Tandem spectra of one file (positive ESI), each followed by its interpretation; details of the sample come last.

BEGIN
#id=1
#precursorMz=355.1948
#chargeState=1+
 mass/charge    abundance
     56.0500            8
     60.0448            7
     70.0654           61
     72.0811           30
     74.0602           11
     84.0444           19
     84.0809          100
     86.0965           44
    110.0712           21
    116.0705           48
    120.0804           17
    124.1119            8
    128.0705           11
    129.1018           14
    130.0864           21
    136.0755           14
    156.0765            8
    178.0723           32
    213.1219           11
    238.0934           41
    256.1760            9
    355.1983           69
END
Small ions: 116.0705 C5H10NO2+, 84.0809 C5H10N+, 70.0654 C4H8N+. No confident formula. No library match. Eluted at 98 s.

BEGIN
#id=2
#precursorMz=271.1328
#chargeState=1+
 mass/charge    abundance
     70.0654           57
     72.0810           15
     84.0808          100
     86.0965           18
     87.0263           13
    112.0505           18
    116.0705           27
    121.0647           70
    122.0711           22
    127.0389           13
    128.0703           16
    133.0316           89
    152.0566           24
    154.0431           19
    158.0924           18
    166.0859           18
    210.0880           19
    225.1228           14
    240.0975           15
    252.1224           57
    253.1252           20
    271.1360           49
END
Small ions: 86.0965 C5H12N+, 84.0808 C5H10N+, 70.0654 C4H8N+. No confident formula. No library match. Eluted at 27 s.

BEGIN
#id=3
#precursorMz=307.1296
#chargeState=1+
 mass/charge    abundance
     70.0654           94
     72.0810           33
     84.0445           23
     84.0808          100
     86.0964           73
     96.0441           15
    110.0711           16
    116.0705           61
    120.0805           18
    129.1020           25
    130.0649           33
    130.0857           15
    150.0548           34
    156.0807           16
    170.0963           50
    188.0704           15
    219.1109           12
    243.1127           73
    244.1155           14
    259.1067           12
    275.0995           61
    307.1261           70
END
Mass differences fit CH2O2 + H2O to 243.1127. Small ions: 86.0964 C5H12N+, 84.0808 C5H10N+, 70.0654 C4H8N+. Ranked ion formulas (unconfirmed): C15H19N2O5+ (score 0.12, explains 87%). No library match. Eluted at 109 s.

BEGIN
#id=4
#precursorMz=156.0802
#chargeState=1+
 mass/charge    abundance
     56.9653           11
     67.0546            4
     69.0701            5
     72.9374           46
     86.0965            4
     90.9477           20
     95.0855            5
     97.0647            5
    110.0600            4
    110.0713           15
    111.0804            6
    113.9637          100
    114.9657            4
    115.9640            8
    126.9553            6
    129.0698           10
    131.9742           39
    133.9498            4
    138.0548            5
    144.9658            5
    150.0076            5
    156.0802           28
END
Mass differences fit HCN to 129.0698. Ion formula probably C11H10N+. This spectrum alone may not be enough to confirm it. Much of the strong signal is not assigned to this ion. Eluted at 90 s.

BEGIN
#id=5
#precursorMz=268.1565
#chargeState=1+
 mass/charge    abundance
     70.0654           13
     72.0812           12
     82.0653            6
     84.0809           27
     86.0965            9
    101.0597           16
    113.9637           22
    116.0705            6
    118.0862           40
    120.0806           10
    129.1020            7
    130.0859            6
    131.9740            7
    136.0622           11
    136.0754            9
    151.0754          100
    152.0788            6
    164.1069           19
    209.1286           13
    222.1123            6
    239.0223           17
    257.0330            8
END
Peaks explained: 151.0754 C9H11O2+, 118.0862 C5H12NO2+, 84.0809 C5H10N+. Ion formula probably C14H22NO4+. Estimated probability 0.72. Eluted at 78 s.

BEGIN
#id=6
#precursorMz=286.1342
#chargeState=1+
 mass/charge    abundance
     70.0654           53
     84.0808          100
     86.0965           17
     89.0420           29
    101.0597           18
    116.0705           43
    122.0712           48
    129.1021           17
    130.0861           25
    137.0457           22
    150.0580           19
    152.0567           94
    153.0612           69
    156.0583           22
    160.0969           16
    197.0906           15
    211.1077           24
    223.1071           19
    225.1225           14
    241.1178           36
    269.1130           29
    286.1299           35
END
Small ions: 86.0965 C5H12N+, 84.0808 C5H10N+, 70.0654 C4H8N+. No confident formula. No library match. Eluted at 23 s.

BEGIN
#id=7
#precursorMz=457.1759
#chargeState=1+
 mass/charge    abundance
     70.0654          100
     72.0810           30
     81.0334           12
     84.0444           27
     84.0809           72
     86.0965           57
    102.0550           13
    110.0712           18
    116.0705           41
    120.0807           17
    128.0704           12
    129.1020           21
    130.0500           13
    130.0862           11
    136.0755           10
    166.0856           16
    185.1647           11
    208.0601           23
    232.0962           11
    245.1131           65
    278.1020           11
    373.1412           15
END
Small ions: 86.0965 C5H12N+, 84.0809 C5H10N+, 70.0654 C4H8N+. No confident formula. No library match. Eluted at 95 s.

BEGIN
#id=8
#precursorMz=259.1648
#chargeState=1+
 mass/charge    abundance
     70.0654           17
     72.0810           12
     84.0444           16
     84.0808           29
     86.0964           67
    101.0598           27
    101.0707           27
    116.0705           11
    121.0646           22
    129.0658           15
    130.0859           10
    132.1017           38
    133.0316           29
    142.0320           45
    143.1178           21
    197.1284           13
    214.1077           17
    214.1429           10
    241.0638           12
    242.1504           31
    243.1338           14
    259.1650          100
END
Mass differences fit CH3NO to 214.1429, C2H7N to 214.1077. Ion formula probably C12H23N2O4+. Estimated probability 0.78. Eluted at 42 s.

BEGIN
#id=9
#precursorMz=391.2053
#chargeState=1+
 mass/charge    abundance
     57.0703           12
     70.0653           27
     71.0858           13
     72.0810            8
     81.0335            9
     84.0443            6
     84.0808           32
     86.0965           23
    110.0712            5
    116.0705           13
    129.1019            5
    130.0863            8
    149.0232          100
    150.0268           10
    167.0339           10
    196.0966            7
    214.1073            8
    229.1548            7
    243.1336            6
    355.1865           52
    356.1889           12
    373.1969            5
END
Likely formula C17H30N2O8 ([M+H]+, ion C17H31N2O8+). This scan alone may not settle the call. Estimated probability 0.86. Eluted at 41 s.

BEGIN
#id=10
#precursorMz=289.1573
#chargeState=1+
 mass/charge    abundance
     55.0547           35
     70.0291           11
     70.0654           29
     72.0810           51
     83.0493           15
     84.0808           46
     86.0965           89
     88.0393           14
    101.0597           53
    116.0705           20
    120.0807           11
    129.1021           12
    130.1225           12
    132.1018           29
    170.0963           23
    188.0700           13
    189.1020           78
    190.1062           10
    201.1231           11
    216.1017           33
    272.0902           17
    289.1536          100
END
Small ions: 86.0965 C5H12N+, 84.0808 C5H10N+, 72.0810 C4H10N+. Ranked ion formulas (unconfirmed): C13H25N2O3S+ (score 0.21, explains 87%). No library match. Eluted at 114 s.

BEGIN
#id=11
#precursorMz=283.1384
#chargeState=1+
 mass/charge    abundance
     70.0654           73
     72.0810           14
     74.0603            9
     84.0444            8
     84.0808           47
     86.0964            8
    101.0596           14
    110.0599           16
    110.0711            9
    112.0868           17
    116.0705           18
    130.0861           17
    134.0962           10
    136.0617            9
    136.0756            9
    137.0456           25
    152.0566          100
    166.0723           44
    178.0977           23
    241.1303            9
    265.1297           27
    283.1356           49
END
Small ions: 116.0705 C5H10NO2+, 84.0808 C5H10N+, 70.0654 C4H8N+. No confident formula. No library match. Eluted at 28 s.

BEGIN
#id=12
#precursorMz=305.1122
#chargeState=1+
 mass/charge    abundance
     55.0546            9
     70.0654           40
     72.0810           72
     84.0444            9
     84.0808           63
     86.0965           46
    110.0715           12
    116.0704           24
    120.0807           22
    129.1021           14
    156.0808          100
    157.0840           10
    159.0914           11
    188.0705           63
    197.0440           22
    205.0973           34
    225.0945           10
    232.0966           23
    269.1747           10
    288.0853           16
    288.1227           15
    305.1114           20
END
Mass differences fit NH3 to 288.0853. Peaks explained: 156.0808 C11H10N+, 72.0810 C4H10N+. Tentatively 2-(3-carboxypropanoylamino)-3-indol-3-ylpropanoic acid, O=C(O)CCC(=O)NC(Cc1c[nH]c2ccccc12)C(=O)O or a related isomer (C15H16N2O5, [M+H]+). Estimated probability 0.58. Eluted at 117 s.
Chance of each structure for C15H16N2O5 [M+H]+: 2-(3-carboxypropanoylamino)-3-indol-3-ylpropanoic acid, O=C(O)CCC(=O)NC(Cc1c[nH]c2ccccc12)C(=O)O (0.15); something else (0.85)

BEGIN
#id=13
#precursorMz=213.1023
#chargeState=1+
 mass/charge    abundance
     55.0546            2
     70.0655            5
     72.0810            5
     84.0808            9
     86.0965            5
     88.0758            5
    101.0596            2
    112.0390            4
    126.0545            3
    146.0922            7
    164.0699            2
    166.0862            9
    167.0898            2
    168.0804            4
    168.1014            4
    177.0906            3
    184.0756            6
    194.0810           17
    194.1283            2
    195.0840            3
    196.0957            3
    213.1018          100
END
Mass differences fit CH3NO to 168.0804. Small ions: 88.0758 C4H10NO+, 72.0810 C4H10N+. No confident formula. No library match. Eluted at 107 s.

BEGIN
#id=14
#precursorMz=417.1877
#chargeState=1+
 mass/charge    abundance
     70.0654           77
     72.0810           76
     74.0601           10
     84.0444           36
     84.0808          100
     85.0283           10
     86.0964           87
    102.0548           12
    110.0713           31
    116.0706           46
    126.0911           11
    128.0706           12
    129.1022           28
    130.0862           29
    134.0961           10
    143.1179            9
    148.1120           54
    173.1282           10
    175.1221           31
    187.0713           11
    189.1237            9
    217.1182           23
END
Small ions: 86.0964 C5H12N+, 84.0808 C5H10N+, 70.0654 C4H8N+. No confident formula. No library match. Eluted at 50 s.

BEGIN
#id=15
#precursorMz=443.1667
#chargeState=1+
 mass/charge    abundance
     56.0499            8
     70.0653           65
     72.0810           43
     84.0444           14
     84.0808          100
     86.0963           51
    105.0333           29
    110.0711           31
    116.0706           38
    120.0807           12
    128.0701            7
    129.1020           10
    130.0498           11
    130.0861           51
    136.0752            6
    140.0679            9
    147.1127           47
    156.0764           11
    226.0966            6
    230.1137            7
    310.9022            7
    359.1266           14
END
Small ions: 86.0963 C5H12N+, 84.0808 C5H10N+, 70.0653 C4H8N+. No confident formula. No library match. Eluted at 79 s.

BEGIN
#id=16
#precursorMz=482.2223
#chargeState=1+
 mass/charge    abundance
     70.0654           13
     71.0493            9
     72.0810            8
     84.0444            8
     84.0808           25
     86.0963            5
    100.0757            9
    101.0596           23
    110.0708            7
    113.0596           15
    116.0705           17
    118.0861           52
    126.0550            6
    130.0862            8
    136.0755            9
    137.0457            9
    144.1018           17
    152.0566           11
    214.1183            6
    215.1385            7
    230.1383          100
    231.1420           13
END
Small ions: 118.0861 C5H12NO2+, 116.0705 C5H10NO2+, 84.0808 C5H10N+. No confident formula. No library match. Eluted at 29 s.

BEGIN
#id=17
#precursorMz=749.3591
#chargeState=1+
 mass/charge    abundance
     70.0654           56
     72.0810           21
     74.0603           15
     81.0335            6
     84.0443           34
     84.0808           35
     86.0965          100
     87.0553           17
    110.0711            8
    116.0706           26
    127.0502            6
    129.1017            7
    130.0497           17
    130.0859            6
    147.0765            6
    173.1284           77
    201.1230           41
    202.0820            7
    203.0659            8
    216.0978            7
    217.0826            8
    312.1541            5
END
Small ions: 86.0965 C5H12N+, 84.0808 C5H10N+, 70.0654 C4H8N+. No confident formula. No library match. Eluted at 116 s.

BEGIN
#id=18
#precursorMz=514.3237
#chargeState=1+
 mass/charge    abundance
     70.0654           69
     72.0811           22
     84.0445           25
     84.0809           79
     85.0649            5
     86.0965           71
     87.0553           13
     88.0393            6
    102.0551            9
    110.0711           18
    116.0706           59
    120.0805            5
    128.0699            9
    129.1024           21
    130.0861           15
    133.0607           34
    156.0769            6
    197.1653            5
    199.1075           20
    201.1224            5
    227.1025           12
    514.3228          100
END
Small ions: 86.0965 C5H12N+, 84.0809 C5H10N+, 70.0654 C4H8N+. No confident formula. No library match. Eluted at 94 s.

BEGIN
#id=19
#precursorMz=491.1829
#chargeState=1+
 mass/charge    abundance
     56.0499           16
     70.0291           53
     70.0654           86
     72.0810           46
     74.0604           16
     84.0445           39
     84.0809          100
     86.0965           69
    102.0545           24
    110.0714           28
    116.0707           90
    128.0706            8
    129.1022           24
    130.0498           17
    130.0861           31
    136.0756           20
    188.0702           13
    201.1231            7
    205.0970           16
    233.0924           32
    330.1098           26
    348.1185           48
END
Small ions: 116.0707 C5H10NO2+, 84.0809 C5H10N+, 70.0654 C4H8N+. No confident formula. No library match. Eluted at 95 s.

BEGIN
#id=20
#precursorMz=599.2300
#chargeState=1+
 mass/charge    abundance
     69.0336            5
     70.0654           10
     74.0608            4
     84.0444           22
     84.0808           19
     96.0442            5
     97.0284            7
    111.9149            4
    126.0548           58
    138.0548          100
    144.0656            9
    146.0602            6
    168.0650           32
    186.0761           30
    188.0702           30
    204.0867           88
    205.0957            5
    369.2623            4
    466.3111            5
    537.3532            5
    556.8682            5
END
Main product ions: 204.0867 C8H14NO5+, 138.0548 C7H8NO2+. Ion formula probably C23H39N2O16+. Estimated probability 0.69. Eluted at 61 s.

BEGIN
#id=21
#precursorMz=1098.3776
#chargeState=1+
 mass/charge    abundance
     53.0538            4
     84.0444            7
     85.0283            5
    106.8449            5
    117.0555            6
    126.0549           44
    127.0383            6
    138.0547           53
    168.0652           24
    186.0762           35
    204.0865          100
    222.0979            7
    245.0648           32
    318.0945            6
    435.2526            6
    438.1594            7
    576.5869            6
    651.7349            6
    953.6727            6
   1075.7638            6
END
Small ions: 117.0555 C5H9O3+, 85.0283 C4H5O2+, 84.0444 C4H6NO+. No confident formula. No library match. Eluted at 52 s.

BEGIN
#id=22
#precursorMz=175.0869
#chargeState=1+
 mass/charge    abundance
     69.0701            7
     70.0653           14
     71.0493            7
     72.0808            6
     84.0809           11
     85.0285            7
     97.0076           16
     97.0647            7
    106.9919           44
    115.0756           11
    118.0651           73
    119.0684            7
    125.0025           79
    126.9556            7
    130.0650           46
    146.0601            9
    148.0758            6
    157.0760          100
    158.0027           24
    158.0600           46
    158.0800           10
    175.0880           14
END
Mass differences fit NH3 to 158.0600, H2O to 157.0760, CH3NO to 130.0650. [M+H]+ of C10H10N2O; best candidate, uncertain: 2-amino-1-(1H-indol-3-yl)ethanone, NCC(=O)c1c[nH]c2ccccc12. Estimated probability 0.62. Eluted at 56 s.
Chance of each structure for C10H10N2O [M+H]+: 2-amino-1-(1H-indol-3-yl)ethanone, NCC(=O)c1c[nH]c2ccccc12 (0.62); something else (0.38)

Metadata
Species: Mus musculus
Instrument: Q Exactive
Study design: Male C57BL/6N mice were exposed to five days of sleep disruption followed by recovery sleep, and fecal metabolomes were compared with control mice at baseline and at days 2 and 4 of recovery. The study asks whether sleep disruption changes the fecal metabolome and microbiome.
Method: C18 UHPLC, Q Exactive, positive mode
Material: feces
Strain: C57BL/6N
Title: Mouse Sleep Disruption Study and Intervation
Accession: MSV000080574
